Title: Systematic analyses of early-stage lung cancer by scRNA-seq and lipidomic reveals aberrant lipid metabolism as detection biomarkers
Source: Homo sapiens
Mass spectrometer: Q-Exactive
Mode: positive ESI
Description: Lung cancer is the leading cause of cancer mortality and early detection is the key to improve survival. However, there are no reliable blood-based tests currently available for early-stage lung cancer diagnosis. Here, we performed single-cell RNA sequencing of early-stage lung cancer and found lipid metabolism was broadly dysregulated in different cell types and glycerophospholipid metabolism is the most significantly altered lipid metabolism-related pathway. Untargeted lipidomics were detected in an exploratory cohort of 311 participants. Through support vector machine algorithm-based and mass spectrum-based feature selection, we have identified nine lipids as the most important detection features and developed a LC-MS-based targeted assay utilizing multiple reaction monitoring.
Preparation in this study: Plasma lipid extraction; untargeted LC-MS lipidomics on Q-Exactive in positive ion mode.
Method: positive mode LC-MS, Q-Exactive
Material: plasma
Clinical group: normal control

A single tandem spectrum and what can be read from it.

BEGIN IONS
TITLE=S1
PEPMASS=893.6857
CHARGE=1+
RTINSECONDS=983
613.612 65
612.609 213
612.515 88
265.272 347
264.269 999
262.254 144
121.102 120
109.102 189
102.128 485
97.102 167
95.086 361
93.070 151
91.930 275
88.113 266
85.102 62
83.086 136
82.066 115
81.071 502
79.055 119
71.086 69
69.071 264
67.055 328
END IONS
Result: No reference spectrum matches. No confident formula. Small ions: 121.102 C9H13+, 109.102 C8H13+, 102.128 C6H16N+, 97.102 C7H13+, 95.086 C7H11+, 93.070 C7H9+, 88.113 C5H14N+, 85.102 C6H13+, 83.086 C6H11+, 82.066 C5H8N+, 81.071 C6H9+, 79.055 C6H7+, 71.086 C5H11+, 69.071 C5H9+, 67.055 C5H7+.
